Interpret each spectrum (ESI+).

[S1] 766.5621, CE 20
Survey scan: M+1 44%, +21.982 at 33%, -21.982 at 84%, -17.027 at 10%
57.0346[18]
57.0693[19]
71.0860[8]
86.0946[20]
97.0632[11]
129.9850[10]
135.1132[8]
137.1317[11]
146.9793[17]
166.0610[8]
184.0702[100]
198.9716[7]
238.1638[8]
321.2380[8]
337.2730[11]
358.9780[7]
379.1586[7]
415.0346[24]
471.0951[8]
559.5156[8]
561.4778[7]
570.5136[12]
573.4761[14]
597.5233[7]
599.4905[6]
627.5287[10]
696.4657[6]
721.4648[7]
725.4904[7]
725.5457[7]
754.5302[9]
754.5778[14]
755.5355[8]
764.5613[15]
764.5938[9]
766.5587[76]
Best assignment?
Small ions: 86.0946 C5H12N+, 57.0693 C4H9+, 57.0346 C3H5O+. Often a marker: 86.0946 (leucine or isoleucine immonium); isomers are possible. It comes off at 1049 s.

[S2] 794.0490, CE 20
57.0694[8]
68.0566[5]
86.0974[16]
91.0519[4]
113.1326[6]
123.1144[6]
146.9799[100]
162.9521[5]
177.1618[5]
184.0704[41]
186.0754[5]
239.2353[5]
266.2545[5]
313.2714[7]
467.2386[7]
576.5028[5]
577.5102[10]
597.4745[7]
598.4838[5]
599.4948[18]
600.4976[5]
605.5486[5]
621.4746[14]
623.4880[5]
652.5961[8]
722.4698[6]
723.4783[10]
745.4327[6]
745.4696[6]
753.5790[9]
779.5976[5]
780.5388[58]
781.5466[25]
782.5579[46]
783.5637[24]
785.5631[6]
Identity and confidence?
Small ions: 113.1326 C8H17+, 86.0974 C5H12N+, 57.0694 C4H9+. The spectrum may be mixed. It comes off at 1060 s.

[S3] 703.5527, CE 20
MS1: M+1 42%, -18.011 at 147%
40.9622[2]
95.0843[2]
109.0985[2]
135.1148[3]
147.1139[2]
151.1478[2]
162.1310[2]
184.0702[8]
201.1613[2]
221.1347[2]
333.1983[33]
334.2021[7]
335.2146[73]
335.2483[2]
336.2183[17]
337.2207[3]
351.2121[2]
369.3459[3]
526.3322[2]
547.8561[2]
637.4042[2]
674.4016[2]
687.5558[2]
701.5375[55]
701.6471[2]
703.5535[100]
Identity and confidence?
C45H76NaO4+; most likely C45H76O4 as [M+Na]+. No structure assigned. A better scan would help confirm this. Confidence 0.70. It comes off at 1095 s.

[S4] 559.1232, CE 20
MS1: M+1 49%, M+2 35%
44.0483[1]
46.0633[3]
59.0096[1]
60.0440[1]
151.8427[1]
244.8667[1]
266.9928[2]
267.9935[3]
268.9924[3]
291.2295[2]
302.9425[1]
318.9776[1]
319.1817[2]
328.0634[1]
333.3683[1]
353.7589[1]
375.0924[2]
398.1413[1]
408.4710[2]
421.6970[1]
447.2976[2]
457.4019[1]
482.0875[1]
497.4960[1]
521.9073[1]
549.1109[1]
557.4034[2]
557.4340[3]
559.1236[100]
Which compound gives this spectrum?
Small ions: 60.0440 C2H6NO+, 46.0633 C2H8N+, 44.0483 C2H6N+. It comes off at 1091 s.

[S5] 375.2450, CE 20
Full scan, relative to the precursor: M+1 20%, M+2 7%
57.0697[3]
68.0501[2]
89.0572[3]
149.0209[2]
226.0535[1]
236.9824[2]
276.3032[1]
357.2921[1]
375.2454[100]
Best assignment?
Small ions: 68.0501 C4H6N+, 57.0697 C4H9+. It comes off at 1101 s.

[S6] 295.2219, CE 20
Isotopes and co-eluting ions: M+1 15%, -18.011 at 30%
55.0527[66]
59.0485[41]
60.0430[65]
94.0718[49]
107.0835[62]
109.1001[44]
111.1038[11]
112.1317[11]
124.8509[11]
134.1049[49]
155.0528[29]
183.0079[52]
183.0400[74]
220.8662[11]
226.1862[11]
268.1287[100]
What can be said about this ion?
Small ions: 60.0430 C2H6NO+, 59.0485 C3H7O+, 55.0527 C4H7+. It comes off at 1141 s.

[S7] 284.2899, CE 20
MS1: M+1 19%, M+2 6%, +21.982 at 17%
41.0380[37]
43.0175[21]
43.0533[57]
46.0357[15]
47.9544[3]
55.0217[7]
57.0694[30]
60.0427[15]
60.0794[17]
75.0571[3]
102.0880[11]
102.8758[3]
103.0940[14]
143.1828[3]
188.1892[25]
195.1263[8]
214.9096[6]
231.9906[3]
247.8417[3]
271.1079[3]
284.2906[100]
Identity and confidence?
Ion formula C18H38NO+; adduct and structure open. A better scan would help confirm this. Confidence 0.95. It comes off at 1151 s.
Ranked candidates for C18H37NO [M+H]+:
Dodecanamide, N-hexyl-, CCCCCCCCCCCC(=O)NCCCCCC 0.09
N-ethylpalmitamide, CCCCCCCCCCCCCCCC(=O)NCC 0.04
not listed 0.87

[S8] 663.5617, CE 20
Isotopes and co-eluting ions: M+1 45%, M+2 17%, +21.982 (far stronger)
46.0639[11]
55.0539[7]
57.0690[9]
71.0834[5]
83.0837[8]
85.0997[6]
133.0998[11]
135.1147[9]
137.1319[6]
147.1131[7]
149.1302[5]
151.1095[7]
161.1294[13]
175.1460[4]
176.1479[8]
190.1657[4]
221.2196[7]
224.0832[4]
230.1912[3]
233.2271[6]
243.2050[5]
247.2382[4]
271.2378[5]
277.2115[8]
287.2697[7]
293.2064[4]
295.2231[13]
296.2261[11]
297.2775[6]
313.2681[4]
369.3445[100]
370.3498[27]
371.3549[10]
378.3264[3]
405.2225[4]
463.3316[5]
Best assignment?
Best ion formula, uncertain: C45H75O3+. Another ion of the same compound would help confirm this. Some main peaks are unassigned, so the spectrum may be mixed. It comes off at 1114 s.

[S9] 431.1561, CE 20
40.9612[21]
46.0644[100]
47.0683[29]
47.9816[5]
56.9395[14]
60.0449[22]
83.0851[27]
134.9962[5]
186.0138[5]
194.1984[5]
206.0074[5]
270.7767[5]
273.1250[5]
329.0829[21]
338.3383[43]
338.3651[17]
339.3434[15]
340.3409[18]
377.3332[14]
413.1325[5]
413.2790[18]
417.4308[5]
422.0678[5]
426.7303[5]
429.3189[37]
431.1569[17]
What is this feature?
Small ions: 83.0851 C6H11+, 60.0449 C2H6NO+, 46.0644 C2H8N+. The spectrum may be mixed. It comes off at 1128 s.

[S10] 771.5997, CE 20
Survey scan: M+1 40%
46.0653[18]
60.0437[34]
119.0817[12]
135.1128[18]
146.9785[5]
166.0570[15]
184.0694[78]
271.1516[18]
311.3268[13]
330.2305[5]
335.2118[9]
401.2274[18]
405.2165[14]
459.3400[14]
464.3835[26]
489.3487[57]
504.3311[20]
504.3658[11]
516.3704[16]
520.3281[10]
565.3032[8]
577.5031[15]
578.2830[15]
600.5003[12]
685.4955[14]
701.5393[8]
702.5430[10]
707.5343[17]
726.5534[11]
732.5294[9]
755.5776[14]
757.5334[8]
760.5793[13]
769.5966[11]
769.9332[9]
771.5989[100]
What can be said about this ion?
Small ions: 60.0437 C2H6NO+, 46.0653 C2H8N+. It comes off at 1109 s.

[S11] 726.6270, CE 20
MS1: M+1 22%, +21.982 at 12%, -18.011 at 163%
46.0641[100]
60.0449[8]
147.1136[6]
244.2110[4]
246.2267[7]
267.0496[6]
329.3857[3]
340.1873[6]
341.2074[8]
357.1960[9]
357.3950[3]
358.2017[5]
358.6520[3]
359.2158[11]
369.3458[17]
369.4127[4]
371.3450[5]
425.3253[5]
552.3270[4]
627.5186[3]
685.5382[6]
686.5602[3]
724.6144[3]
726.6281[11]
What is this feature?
Small ions: 60.0449 C2H6NO+, 46.0641 C2H8N+. It comes off at 1112 s.

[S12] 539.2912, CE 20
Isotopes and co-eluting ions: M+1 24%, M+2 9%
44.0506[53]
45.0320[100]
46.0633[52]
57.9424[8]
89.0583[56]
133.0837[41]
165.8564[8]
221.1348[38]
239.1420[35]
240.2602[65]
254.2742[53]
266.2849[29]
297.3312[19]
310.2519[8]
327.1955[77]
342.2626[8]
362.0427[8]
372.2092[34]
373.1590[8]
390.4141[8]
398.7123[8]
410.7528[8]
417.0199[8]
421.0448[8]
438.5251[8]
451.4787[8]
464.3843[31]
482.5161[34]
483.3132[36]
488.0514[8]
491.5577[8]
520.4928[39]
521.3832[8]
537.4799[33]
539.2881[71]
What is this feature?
Small ions: 89.0583 C4H9O2+, 45.0320 C2H5O+, 44.0506 C2H6N+. Often a marker: 89.0583 (polyethylene glycol unit); isomers are possible. It comes off at 1123 s.

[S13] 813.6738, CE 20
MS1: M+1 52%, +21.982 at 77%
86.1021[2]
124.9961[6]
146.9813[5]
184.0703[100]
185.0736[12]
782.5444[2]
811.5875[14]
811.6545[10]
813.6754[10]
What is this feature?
Probably SM 42:2;O2, C47H93N2O6P, as [M+H]+. Confidence 0.88. It comes off at 1078 s.

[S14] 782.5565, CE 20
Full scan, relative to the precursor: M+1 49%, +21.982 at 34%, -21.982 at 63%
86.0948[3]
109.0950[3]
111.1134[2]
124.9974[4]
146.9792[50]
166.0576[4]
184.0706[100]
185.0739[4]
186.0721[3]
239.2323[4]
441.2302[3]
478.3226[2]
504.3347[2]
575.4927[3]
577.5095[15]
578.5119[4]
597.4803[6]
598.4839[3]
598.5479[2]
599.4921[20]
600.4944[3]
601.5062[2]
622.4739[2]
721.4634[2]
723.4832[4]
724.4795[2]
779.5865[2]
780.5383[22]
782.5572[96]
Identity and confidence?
Best ion formula, uncertain: C44H81NO8P+. Class: Glycerophospholipids. Confidence 0.70. It comes off at 1082 s.

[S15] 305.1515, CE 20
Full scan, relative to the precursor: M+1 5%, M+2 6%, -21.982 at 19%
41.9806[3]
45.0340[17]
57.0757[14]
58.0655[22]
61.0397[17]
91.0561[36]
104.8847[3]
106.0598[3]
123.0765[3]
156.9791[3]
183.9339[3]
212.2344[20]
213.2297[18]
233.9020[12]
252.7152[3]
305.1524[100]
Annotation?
Small ions: 58.0655 C3H8N+, 45.0340 C2H5O+. It comes off at 1077 s.

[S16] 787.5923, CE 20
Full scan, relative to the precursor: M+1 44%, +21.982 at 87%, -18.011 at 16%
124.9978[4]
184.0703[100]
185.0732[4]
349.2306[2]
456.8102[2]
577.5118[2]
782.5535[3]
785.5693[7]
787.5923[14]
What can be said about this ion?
C43H84N2O8P+; most likely C43H83N2O8P as [M+H]+. No structure assigned. A better scan would help confirm this. Confidence 0.74. It comes off at 1095 s.

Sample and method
Organism: Homo sapiens
Instrument: Bruker TIMS tof MS
Material: urine
Extract: untreated raw urine
Sample: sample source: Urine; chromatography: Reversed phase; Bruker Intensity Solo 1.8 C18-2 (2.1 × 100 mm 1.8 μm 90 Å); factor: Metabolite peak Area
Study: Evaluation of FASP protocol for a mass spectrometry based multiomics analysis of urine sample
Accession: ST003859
